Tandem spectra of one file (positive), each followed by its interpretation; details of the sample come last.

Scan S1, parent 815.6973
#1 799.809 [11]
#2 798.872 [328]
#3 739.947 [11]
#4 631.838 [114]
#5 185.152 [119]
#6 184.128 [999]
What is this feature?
Best ion formula, uncertain: C47H96N2O6P+. Some main peaks are unassigned, so the spectrum may be mixed. Elutes at 3864 s.

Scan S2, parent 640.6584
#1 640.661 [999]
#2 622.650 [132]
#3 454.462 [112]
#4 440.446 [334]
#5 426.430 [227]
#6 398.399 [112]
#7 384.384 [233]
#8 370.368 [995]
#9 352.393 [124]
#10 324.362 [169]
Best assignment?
Best ion formula, uncertain: C41H86NO3+. (p = 0.81). Elutes at 3906 s.
Peaks:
324.362 = C22H46N+
352.393 = C24H50N+
370.368 = C23H48NO2+
384.384 = C24H50NO2+
398.399 = C25H52NO2+
426.430 = C27H56NO2+
440.446 = C28H58NO2+
454.462 = C29H60NO2+
622.650 = C41H84NO2+ (H2O lost)
640.661 = precursor

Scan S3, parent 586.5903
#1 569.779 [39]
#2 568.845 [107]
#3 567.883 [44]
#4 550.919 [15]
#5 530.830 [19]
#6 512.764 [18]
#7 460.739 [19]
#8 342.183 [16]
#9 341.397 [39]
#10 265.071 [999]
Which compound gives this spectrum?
Best ion formula, uncertain: C40H76NO+. Another ion of the same compound would help confirm this. Elutes at 3859 s.

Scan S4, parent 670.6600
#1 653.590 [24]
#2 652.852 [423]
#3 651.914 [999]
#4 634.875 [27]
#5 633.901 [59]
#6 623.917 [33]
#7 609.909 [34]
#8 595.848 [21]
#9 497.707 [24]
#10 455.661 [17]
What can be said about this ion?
Best ion formula, uncertain: C42H86NO4+. What was isolated is the M+2 isotope of that ion. Elutes at 3903 s.

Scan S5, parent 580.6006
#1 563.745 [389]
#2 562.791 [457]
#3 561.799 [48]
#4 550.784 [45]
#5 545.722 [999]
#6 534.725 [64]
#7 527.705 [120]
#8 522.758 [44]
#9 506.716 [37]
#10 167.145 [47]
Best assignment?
Ion formula C38H78NO2+; adduct and structure open. This scan alone may not settle the call. Some main peaks are unassigned, so the spectrum may be mixed. Elutes at 3889 s.

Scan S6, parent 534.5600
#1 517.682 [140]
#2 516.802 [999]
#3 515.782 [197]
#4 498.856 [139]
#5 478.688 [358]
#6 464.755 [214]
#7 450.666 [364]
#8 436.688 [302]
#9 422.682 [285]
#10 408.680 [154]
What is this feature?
Best ion formula, uncertain: C36H72NO+. This scan alone may not settle the call. Elutes at 3861 s.

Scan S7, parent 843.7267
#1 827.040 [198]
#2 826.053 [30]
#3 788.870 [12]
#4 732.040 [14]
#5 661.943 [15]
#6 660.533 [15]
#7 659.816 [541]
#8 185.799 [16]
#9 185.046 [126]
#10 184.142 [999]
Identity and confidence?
Best ion formula, uncertain: C49H100N2O6P+. This scan alone may not settle the call. Some main peaks are unassigned, so the spectrum may be mixed. Elutes at 3892 s.

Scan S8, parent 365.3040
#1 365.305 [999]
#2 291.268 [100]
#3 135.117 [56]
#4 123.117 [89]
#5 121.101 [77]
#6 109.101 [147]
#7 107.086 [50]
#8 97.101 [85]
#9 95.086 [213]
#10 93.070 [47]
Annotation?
Tentatively the lipid MG 20:2 (C23H42O4, [M+H-H2O]+). (p = 0.50). Elutes at 3866 s.
Peaks:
93.070 = C7H9+
95.086 = C7H11+
97.101 = C7H13+
107.086 = C8H11+
109.101 = C8H13+
121.101 = C9H13+
123.117 = C9H15+
135.117 = C10H15+
291.268 = C20H35O+ (C3H6O2 lost)
365.305 = precursor

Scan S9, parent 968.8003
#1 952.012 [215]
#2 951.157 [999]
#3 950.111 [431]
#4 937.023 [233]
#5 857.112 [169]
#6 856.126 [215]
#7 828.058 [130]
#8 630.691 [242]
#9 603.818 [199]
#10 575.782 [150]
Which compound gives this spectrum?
Best ion formula, uncertain: C57H111NO8P+. This scan alone may not settle the call. Some main peaks are unassigned, so the spectrum may be mixed. Elutes at 3907 s.

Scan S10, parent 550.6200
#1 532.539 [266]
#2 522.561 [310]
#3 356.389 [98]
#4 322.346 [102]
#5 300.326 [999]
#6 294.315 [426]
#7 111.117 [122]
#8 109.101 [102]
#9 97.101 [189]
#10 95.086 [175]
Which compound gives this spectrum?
Low-mass fragments fit 111.117 C8H15+, 109.101 C8H13+, 97.101 C7H13+, 95.086 C7H11+. Elutes at 3889 s.

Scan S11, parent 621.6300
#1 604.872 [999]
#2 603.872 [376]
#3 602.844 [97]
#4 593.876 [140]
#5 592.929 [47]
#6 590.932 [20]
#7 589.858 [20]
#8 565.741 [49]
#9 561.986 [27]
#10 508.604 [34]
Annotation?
Reads as inorganic or metal-containing ion. (p = 0.80). Elutes at 3886 s.

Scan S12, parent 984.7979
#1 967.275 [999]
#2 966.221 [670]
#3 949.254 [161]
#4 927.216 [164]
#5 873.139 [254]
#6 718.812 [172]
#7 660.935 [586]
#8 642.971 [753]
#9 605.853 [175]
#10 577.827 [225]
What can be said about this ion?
Best ion formula, uncertain: C64H106NO6+. Some main peaks are unassigned, so the spectrum may be mixed. Elutes at 3868 s.

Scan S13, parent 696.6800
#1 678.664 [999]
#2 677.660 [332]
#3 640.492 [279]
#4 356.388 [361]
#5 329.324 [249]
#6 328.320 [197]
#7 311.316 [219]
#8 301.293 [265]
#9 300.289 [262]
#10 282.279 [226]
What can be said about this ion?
Best ion formula, uncertain: C44H90NO4+. This scan alone may not settle the call. Elutes at 3901 s.

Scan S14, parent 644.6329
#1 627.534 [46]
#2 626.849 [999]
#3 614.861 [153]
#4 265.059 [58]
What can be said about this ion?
Ion formula C43H82NO2+; adduct and structure open. This scan alone may not settle the call. Some main peaks are unassigned, so the spectrum may be mixed. Elutes at 3905 s.

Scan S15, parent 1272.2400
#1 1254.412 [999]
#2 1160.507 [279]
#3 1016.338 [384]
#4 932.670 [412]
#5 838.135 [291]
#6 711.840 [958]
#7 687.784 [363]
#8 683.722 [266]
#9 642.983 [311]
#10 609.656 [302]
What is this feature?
Best ion formula, uncertain: C82H163N2O6+. Another ion of the same compound would help confirm this. Some main peaks are unassigned, so the spectrum may be mixed. Elutes at 3862 s.

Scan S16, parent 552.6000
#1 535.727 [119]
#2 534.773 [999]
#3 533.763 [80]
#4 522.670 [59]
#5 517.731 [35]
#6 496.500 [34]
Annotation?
Reads as inorganic or metal-containing ion. This scan alone may not settle the call. (p = 0.78). Elutes at 3883 s.

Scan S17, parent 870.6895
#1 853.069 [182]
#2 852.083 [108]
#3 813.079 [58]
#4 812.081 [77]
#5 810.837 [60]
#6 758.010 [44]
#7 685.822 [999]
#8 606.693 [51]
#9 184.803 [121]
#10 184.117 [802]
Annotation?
Best ion formula, uncertain: C50H97NO8P+. This scan alone may not settle the call. Some main peaks are unassigned, so the spectrum may be mixed. Elutes at 3884 s.

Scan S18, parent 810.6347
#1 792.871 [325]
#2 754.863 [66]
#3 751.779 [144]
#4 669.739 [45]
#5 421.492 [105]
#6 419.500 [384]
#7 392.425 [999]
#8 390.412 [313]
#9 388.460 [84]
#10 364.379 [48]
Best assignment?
Best ion formula, uncertain: C47H89NO7P+. (p = 0.59). Elutes at 3869 s.
Peaks:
390.412 = C27H52N+
392.425 = C27H54N+

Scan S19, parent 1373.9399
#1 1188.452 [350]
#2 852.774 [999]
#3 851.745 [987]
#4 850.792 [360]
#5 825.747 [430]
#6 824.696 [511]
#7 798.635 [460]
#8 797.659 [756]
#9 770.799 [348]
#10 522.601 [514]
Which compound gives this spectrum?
Best ion formula, uncertain: C75H139O17P2+. Another ion of the same compound would help confirm this. Some main peaks are unassigned, so the spectrum may be mixed. Elutes at 3894 s.

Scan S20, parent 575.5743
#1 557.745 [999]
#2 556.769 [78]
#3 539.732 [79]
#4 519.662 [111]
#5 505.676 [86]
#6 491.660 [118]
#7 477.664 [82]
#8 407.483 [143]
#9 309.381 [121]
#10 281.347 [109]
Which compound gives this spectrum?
Ion formula C39H75O2+; adduct and structure open. Another ion of the same compound would help confirm this. Some main peaks are unassigned, so the spectrum may be mixed. Elutes at 3865 s.

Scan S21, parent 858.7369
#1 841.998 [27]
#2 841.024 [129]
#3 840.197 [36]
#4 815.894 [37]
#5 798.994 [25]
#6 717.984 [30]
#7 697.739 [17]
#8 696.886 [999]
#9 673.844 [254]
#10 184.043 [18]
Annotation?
Best ion formula, uncertain: C50H100NO9+. Some main peaks are unassigned, so the spectrum may be mixed. Elutes at 3884 s.

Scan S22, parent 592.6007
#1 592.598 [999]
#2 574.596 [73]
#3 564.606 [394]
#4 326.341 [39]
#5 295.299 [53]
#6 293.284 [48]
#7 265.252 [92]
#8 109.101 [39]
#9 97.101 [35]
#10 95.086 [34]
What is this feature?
Likely formula C39H77NO2 ([M+H]+, ion C39H78NO2+). (p = 0.72). Elutes at 3865 s.
Peaks:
95.086 = C7H11+
97.101 = C7H13+
109.101 = C8H13+
265.252 = C18H33O+
293.284 = C20H37O+
295.299 = C20H39O+
326.341 = C21H44NO+
564.606 = C38H78NO+ (CO lost)
592.598 = precursor

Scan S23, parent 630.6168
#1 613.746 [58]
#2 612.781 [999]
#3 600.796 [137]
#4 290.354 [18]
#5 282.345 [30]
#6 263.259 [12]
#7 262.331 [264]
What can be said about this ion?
Reads as inorganic or metal-containing ion. (p = 0.80). Elutes at 3885 s.

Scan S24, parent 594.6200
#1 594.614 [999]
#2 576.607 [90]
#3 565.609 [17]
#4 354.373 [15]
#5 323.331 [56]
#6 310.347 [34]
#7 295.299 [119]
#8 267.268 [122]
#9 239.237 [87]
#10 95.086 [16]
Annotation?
Ranked ion formulas (unconfirmed): C39H80NO2+ (score 0.81, explains 96%). The first would be C39H79NO2 as [M+H]+. Under C39H80NO2+: fragments: 576.607 C39H78NO+, 354.373 C23H48NO+, 323.331 C22H43O+, 310.347 C21H44N+, 295.299 C20H39O+, 267.268 C18H35O+, 239.237 C16H31O+, 95.086 C7H11+. Elutes at 3871 s.

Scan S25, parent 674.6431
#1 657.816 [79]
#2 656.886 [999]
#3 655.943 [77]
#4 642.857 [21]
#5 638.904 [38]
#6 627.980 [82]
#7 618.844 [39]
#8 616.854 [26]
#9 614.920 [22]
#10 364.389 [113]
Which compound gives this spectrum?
Ion formula C44H84NO3+; adduct and structure open. This scan alone may not settle the call. Elutes at 3875 s.

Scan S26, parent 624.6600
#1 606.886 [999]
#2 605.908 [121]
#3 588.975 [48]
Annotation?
Reads as inorganic or metal-containing ion. This scan alone may not settle the call. (p = 0.78). Elutes at 3911 s.

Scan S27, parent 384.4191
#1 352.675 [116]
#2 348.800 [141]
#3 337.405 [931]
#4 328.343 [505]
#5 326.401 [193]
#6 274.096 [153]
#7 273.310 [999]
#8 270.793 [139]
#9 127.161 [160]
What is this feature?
Ion formula C25H54NO+; adduct and structure open. This scan alone may not settle the call. Some main peaks are unassigned, so the spectrum may be mixed. Elutes at 3890 s.

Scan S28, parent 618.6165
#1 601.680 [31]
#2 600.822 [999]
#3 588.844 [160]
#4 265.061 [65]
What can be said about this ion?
Ion formula C41H80NO2+; adduct and structure open. This scan alone may not settle the call. Some main peaks are unassigned, so the spectrum may be mixed. Elutes at 3909 s.

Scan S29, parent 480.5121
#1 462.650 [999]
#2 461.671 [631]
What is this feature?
Best ion formula, uncertain: C32H66NO+. This scan alone may not settle the call. Elutes at 3891 s.

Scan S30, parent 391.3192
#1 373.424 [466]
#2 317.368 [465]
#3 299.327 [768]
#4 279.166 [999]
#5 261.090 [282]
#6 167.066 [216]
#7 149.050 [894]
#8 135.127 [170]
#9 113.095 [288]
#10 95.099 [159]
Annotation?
Ion formula C25H43O3+; adduct and structure open. This scan alone may not settle the call. Some main peaks are unassigned, so the spectrum may be mixed. Elutes at 3894 s.

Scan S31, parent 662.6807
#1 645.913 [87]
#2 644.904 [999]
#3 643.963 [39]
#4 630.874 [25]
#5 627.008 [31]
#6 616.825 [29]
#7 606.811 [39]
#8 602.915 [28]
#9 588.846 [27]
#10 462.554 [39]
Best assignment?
Reads as inorganic or metal-containing ion. This scan alone may not settle the call. (p = 0.71). Elutes at 3881 s.

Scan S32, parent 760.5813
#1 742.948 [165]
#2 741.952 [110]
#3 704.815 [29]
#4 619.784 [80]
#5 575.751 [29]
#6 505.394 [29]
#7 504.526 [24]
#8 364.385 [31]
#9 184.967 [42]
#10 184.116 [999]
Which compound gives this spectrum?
Best ion formula, uncertain: C42H83NO8P+. This scan alone may not settle the call. Some main peaks are unassigned, so the spectrum may be mixed. Elutes at 3893 s.

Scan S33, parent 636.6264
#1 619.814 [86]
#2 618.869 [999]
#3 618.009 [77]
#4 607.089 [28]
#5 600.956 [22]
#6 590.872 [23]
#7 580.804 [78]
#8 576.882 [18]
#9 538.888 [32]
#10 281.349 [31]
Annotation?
Best ion formula, uncertain: C41H82NO3+. Elutes at 3909 s.

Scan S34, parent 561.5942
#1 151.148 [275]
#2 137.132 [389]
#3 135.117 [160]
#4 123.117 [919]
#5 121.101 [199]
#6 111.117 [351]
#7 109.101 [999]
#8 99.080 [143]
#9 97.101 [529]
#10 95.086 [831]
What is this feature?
Low-mass fragments fit 151.148 C11H19+, 137.132 C10H17+, 135.117 C10H15+, 123.117 C9H15+, 121.101 C9H13+, 111.117 C8H15+, 109.101 C8H13+, 97.101 C7H13+, 95.086 C7H11+. Ranked ion formulas (unconfirmed): C39H77O+ (score 0.40, explains 97%). Elutes at 3900 s.

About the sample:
Species: Homo sapiens
Acquired on: LTQ Orbitrap Velos
Sample: material: primary human airway epithelial cells; method: lipidomics LC-MS/MS positive mode, HSS T3 column, LTQ Orbitrap Velos; treatment: icMERS-CoV infection; time: 36 h
Project: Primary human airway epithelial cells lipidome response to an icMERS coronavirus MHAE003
